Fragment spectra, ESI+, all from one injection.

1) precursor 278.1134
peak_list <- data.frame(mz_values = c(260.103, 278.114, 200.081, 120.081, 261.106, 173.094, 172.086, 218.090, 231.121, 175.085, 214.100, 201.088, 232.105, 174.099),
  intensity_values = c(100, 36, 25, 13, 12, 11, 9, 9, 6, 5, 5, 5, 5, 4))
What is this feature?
Mass differences fit H2O to 260.103. Formula candidates: C13H16N3O4+ (57% of fragment height). Top candidate: [M+H]+ of C13H15N3O4. Assuming C13H16N3O4+: peaks explained: 260.103 C13H14N3O3+, 200.081 C11H10N3O+, 175.085 C10H11N2O+, 172.086 C10H10N3+, 120.081 C8H10N+. Retention 0.8 min.

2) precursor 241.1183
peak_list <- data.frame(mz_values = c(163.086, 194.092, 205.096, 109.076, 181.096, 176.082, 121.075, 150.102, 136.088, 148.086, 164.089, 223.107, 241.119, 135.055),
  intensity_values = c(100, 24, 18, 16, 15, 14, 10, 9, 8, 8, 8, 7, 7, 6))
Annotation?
Ion C11H17N2O4+, likely [M+H]+ of C11H16N2O4; structure open. Retention 0.5 min.
Peaks: 241.119: precursor; 223.107: C11H15N2O3+; 205.096: C11H13N2O2+; 181.096: C9H13N2O2+; 163.086: C9H11N2O+; 135.055: C7H7N2O+; 121.075: C7H9N2+; 109.076: C6H9N2+

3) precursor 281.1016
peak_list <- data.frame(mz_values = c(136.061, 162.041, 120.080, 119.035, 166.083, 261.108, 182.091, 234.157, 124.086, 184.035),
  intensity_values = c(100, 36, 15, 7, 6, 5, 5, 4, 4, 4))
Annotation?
Fragments with one fitting formula: 120.080 C8H10N+. Retention 1.0 min.

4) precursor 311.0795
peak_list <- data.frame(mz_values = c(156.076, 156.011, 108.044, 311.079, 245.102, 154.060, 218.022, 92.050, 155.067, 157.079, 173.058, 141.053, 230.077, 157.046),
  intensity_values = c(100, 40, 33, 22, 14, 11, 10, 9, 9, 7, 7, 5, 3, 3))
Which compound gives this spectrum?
Likely Sulfadimethoxine, COc1cc(NS(=O)(=O)c2ccc(N)cc2)nc(OC)n1 (C12H14N4O4S, [M+H]+). Class: Benzene and substituted derivatives. Retention 4.3 min.
Peaks: 311.079: precursor; 245.102: C12H13N4O2+; 218.022: C6H8N3O4S+ from *S(=O)(=O)Nc1cc(OC)nc(OC)n1; 156.076: C6H10N3O2+ from *Nc1cc(OC)nc(OC)n1; 156.011: C6H6NO2S+ from *S(=O)(=O)c1ccc(N)cc1; 154.060: C6H8N3O2+ from *Nc1cc(OC)nc(OC)n1; 108.044: C6H6NO+; 92.050: C6H6N+ from *c1ccc(N)cc1
Structure candidates for C12H14N4O4S [M+H]+, most likely first: Sulfadimethoxine, COc1cc(NS(=O)(=O)c2ccc(N)cc2)nc(OC)n1: 0.79; sulphamoprine, COc1cc(OC)nc(NS(=O)(=O)c2ccc(N)cc2)n1: 0.09; Sulfadoxine, COc1ncnc(NS(=O)(=O)c2ccc(N)cc2)c1OC: 0.05; other: 0.07

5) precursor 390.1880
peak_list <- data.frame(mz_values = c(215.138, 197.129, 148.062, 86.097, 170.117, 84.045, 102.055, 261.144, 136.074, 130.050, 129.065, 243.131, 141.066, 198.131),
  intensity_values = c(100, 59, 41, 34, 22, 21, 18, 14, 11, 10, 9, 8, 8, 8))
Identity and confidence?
[M+H]+ of C16H27N3O8; a weak lead is Glu-Leu-Glu, CC(C)CC(NC(=O)C(N)CCC(=O)O)C(=O)NC(CCC(=O)O)C(=O)O or something close to it. Class: Polypeptides. Retention 0.6 min.
Peaks: 261.144: C11H21N2O5+; 215.138: C10H19N2O3+; 197.129: C10H17N2O2+; 170.117: C9H16NO2+; 148.062: C8H8N2O+•; 141.066: C6H9N2O2+; 136.074: C8H10NO+; 130.050: C5H8NO3+; 129.065: C5H9N2O2+; 102.055: C4H8NO2+; 86.097: C5H12N+
Structure candidates for C16H27N3O8 [M+H]+, most likely first: Glu-Leu-Glu, CC(C)CC(NC(=O)C(N)CCC(=O)O)C(=O)NC(CCC(=O)O)C(=O)O: 0.60; Glu-Ile-Glu, CCC(C)C(NC(=O)C(N)CCC(=O)O)C(=O)NC(CCC(=O)O)C(=O)O: 0.04; other: 0.36

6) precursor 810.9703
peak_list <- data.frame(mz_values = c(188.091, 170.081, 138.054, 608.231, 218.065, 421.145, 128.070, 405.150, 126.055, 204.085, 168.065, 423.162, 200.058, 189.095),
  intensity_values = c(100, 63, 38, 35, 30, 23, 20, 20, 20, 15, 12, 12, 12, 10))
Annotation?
Fragments with one fitting formula: 170.081 C8H12NO3+, 168.065 C8H10NO3+, 128.070 C6H10NO2+, 126.055 C6H8NO2+. Retention 2.8 min.

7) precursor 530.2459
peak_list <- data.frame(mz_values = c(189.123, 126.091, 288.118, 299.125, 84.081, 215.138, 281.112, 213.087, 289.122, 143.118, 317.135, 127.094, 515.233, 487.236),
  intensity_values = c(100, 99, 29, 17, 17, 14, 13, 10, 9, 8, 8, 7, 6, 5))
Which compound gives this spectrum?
Ion C22H36N5O10+, likely [M+H]+ of C22H35N5O10; structure open. Class: Polypeptides. A better scan would help confirm this. Retention 1.4 min.
Peaks: 288.118: C11H18N3O6+; 213.087: C9H13N2O4+; 189.123: C8H17N2O3+; 143.118: C7H15N2O+; 126.091: C7H12NO+; 84.081: C5H10N+
Structure candidates for C22H35N5O10 [M+H]+, most likely first: CCC(C)C(NC(=O)C(N)CCC(=O)O)C(=O)N1CCCC1C(=O)NC(CC(=O)O)C(=O)NCC(=O)O (in silico): 0.08; CC(C)CC(NC(=O)C(N)CCC(=O)O)C(=O)N1CCCC1C(=O)NC(CC(=O)O)C(=O)NCC(=O)O (in silico): 0.05; other: 0.87

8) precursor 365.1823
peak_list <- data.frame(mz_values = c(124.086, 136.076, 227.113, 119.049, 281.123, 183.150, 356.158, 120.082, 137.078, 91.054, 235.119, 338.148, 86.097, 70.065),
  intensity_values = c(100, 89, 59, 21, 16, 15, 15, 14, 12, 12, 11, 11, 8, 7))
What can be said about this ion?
Fragments with one fitting formula: 136.076 C8H10NO+, 124.086 C6H10N3+, 91.054 C7H7+, 86.097 C5H12N+, 70.065 C4H8N+. Formula candidates: C17H25N4O5+ (66% of fragment height). Retention 2.4 min.

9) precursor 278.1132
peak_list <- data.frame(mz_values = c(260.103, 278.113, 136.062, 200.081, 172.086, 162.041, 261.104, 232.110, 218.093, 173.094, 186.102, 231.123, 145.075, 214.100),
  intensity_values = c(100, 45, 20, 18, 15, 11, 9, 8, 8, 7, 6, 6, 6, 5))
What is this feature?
Ion C13H16N3O4+, likely [M+H]+ of C13H15N3O4; structure open. A better scan would help confirm this. Retention 0.9 min.
Peaks: 278.113: precursor; 260.103: C13H14N3O3+; 218.093: C11H12N3O2+; 200.081: C11H10N3O+; 186.102: C11H12N3+; 172.086: C10H10N3+; 145.075: C9H9N2+

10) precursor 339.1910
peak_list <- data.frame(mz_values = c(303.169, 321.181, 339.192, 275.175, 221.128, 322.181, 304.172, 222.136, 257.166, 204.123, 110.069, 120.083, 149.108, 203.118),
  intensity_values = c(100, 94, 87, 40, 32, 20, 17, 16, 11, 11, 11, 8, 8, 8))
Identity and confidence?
Mass differences fit H2O to 321.181, 2 H2O to 303.169, CH2O2 + H2O to 275.175. Formula candidates: C17H27N2O5+ (61% of fragment height). Top candidate: [M+H]+ of C17H26N2O5. Assuming C17H27N2O5+: peaks explained: 321.181 C17H25N2O4+, 303.169 C17H23N2O3+, 275.175 C16H23N2O2+, 221.128 C12H17N2O2+, 204.123 C9H18NO4+, 203.118 C12H15N2O+, 149.108 C9H13N2+. Retention 2.8 min.

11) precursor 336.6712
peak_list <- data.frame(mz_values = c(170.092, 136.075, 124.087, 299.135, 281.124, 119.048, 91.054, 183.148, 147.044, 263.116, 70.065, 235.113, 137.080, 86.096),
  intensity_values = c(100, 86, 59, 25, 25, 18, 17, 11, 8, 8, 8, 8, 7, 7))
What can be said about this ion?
Fragments with one fitting formula: 136.075 C8H10NO+, 124.087 C6H10N3+, 91.054 C7H7+, 86.096 C5H12N+, 70.065 C4H8N+. Retention 2.2 min.

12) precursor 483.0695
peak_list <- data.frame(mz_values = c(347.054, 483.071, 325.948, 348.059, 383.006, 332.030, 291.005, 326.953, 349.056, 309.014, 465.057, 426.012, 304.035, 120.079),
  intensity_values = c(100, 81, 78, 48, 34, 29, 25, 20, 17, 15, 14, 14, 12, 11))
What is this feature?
Mass differences fit H2O to 465.057. Retention 4.0 min.

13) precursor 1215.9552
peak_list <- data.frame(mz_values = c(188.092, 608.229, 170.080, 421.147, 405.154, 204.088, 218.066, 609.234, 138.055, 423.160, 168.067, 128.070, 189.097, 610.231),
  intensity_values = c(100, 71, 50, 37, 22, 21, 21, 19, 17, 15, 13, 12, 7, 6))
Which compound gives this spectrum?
Fragments with one fitting formula: 138.055 C7H8NO2+, 128.070 C6H10NO2+. Retention 2.9 min.

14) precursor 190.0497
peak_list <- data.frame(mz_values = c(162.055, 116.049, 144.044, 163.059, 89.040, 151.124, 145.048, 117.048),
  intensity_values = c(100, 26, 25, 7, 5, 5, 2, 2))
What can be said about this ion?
Likely Kynurenic acid, O=C(O)c1cc(=O)c2ccccc2[nH]1 (C10H7NO3, [M+H]+). Retention 1.2 min.
Peaks: 162.055: C9H8NO2+; 144.044: C9H6NO+; 116.049: C8H6N+
Structure candidates for C10H7NO3 [M+H]+, most likely first: Kynurenic acid, O=C(O)c1cc(=O)c2ccccc2[nH]1: 0.79; 8-hydroxy-2-quinolinecarboxylic acid, O=C(O)c1ccc2cccc(O)c2n1: 0.05; other: 0.16

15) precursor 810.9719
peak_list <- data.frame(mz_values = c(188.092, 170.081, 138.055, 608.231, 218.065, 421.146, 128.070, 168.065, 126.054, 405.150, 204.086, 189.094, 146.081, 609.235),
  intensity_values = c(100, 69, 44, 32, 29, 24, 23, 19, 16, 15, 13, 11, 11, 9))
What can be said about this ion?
Fragments with one fitting formula: 170.081 C8H12NO3+, 168.065 C8H10NO3+, 146.081 C6H12NO3+, 138.055 C7H8NO2+, 128.070 C6H10NO2+, 126.054 C6H8NO2+. Retention 2.8 min.

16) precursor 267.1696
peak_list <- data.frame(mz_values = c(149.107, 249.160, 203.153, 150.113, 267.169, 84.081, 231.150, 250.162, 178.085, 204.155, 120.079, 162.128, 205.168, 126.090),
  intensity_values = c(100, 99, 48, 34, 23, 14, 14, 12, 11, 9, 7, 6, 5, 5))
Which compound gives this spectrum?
Mass differences fit CH2O2 + H2O to 203.153. Formula candidates: C14H23N2O3+ (54% of fragment height). Top candidate: [M+H]+ of C14H22N2O3. Assuming C14H23N2O3+: assigned ions: 249.160 C14H21N2O2+, 203.153 C13H19N2+, 162.128 C11H16N+, 149.107 C9H13N2+, 126.090 C7H12NO+, 84.081 C5H10N+. Retention 1.6 min.

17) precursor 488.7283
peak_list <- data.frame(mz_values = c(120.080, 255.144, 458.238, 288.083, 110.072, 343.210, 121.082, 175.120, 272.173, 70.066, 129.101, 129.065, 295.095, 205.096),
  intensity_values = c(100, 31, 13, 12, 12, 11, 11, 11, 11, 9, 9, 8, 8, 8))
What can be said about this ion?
Fragments with one fitting formula: 129.065 C5H9N2O2+, 120.080 C8H10N+. Retention 3.0 min.

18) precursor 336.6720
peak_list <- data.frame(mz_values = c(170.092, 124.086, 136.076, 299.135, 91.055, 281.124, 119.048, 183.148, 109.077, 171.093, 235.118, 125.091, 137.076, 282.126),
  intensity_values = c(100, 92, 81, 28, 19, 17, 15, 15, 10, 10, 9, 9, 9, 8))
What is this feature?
Fragments with one fitting formula: 124.086 C6H10N3+, 91.055 C7H7+. Retention 2.1 min.

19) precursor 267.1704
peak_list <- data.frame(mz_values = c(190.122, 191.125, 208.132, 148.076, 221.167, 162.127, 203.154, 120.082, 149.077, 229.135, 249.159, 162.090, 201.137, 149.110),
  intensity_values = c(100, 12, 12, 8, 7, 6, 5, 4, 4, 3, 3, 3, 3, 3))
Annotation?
Tentative composition C14H23N2O3+. Retention 1.9 min.
Peaks: 208.132: C12H18NO2+; 203.154: C13H19N2+; 190.122: C12H16NO+; 162.127: C11H16N+; 148.076: C9H10NO+

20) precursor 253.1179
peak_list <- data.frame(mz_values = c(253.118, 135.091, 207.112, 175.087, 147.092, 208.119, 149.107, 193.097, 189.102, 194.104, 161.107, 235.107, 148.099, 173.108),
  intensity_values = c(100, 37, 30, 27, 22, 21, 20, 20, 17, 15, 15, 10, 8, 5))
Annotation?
Tentatively 3-ethyl-2,5-pyrazinedipropanoic acid, CCc1nc(CCC(=O)O)cnc1CCC(=O)O (C12H16N2O4, [M+H]+). Retention 2.9 min.
Peaks: 253.118: precursor; 235.107: C12H15N2O3+; 208.119: C11H16N2O2+•; 207.112: C11H15N2O2+; 194.104: C10H14N2O2+•; 193.097: C10H13N2O2+; 189.102: C11H13N2O+; 175.087: C10H11N2O+; 173.108: C11H13N2+; 161.107: C10H13N2+; 149.107: C9H13N2+; 148.099: C9H12N2+•; 147.092: C9H11N2+; 135.091: C8H11N2+
Structure candidates for C12H16N2O4 [M+H]+, most likely first: 3-ethyl-2,5-pyrazinedipropanoic acid, CCc1nc(CCC(=O)O)cnc1CCC(=O)O: 0.56; Cc1nc(CCC(=O)O)c(C)nc1CCC(=O)O: 0.11; other: 0.33

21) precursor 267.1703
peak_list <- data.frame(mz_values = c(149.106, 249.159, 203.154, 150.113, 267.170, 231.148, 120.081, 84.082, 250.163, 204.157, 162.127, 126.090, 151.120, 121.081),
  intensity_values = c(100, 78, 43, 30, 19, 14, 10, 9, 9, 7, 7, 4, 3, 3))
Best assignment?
Mass differences fit H2O to 249.159, 2 H2O to 231.148, CH2O2 + H2O to 203.154. Formula candidates: C14H23N2O3+ (55% of fragment height). Top candidate: [M+H]+ of C14H22N2O3. Assuming C14H23N2O3+: peaks explained: 249.159 C14H21N2O2+, 231.148 C14H19N2O+, 203.154 C13H19N2+, 162.127 C11H16N+, 149.106 C9H13N2+, 120.081 C8H10N+. Retention 1.6 min.

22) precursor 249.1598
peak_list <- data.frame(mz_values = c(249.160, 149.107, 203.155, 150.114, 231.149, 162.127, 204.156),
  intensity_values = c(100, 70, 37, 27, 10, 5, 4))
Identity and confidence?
Mass differences fit H2O to 231.149, CH2O2 to 203.155. Fragments with one fitting formula: 162.127 C11H16N+, 149.107 C9H13N2+. Retention 2.4 min.

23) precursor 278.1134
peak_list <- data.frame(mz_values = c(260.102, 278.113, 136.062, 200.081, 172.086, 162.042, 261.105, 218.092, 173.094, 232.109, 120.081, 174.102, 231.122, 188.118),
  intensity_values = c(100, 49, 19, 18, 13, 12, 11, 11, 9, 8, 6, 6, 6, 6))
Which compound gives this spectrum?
Ion C13H16N3O4+, likely [M+H]+ of C13H15N3O4; structure open. A better scan would help confirm this. Retention 0.9 min.
Peaks: 278.113: precursor; 260.102: C13H14N3O3+; 218.092: C11H12N3O2+; 200.081: C11H10N3O+; 188.118: C11H14N3+; 174.102: C10H12N3+; 172.086: C10H10N3+; 162.042: C8H6N2O2+•; 136.062: C7H8N2O+•; 120.081: C8H10N+

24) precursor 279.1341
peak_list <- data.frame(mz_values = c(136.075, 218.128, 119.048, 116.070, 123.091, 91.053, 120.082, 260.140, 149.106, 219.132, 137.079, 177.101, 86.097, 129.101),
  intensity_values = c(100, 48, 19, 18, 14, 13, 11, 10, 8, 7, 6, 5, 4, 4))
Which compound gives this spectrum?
[M+H]+ of C14H18N2O4; probably tyrosyl-proline, NC(Cc1ccc(O)cc1)C(=O)N1CCCC1C(=O)O or a near isomer. Class: Carboxylic acids and derivatives. A better scan would help confirm this. Retention 0.7 min.
Peaks: 177.101: C10H13N2O+; 136.075: C8H10NO+; 129.101: C6H13N2O+; 123.091: C7H11N2+; 119.048: C8H7O+; 116.070: C5H10NO2+; 91.053: C7H7+; 86.097: C5H12N+
Structure candidates for C14H18N2O4 [M+H]+, most likely first: tyrosyl-proline, NC(Cc1ccc(O)cc1)C(=O)N1CCCC1C(=O)O: 0.74; other: 0.26

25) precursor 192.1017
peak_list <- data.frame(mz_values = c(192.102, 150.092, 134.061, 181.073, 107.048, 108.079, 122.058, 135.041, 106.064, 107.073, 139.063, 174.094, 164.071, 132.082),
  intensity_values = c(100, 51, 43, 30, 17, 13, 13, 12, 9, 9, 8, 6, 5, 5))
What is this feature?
Composition C11H14NO2+; not identified further. A better scan would help confirm this. Retention 2.7 min.

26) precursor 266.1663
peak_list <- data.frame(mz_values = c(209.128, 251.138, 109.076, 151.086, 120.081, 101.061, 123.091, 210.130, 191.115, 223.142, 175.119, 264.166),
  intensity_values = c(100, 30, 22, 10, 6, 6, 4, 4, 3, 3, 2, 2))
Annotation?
Fragments with one fitting formula: 120.081 C8H10N+, 109.076 C6H9N2+. Retention 1.0 min.

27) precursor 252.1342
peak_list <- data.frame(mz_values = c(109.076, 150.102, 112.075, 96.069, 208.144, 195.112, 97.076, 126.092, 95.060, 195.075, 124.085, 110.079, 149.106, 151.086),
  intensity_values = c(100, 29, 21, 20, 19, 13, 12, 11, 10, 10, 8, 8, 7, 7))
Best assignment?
Mass differences fit CO2 to 208.144. Formula candidates: C12H18N3O3+ (74% of fragment height). Top candidate: [M+H]+ of C12H17N3O3. Assuming C12H18N3O3+: main product ions: 208.144 C11H18N3O+, 195.112 C10H15N2O2+, 151.086 C8H11N2O+, 150.102 C8H12N3+, 149.106 C9H13N2+, 126.092 C7H12NO+, 112.075 C6H10NO+, 109.076 C6H9N2+, 97.076 C5H9N2+, 95.060 C5H7N2+. Retention 0.6 min.

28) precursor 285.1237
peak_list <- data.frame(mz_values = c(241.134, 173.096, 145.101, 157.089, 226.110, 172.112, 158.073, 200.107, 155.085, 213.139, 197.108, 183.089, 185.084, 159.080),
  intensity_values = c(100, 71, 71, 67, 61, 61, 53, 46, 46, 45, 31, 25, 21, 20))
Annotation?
Tentative composition C16H17N2O3+. Retention 3.4 min.
Peaks: 241.134: C15H17N2O+; 226.110: C14H14N2O+•; 213.139: C14H17N2+; 200.107: C13H14NO+; 183.089: C9H13NO3+•; 173.096: C12H13O+; 172.112: C12H14N+; 159.080: C11H11O+; 158.073: C11H10O+•; 157.089: C11H11N+•; 155.085: C12H11+; 145.101: C11H13+

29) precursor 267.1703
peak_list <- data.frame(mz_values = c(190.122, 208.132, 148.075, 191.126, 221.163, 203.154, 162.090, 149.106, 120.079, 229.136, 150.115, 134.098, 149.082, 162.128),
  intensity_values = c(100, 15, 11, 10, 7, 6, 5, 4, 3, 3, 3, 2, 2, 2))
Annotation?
Tentative composition C14H23N2O3+. Retention 2.0 min.
Peaks: 208.132: C12H18NO2+; 203.154: C13H19N2+; 190.122: C12H16NO+; 148.075: C9H10NO+

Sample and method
Source given for the study: food metagenome
Acquired on: maXis
Run details: method: C18 reversed-phase UHPLC, maXis Impact, positive mode; material: turkey; extract: ethanol
Study: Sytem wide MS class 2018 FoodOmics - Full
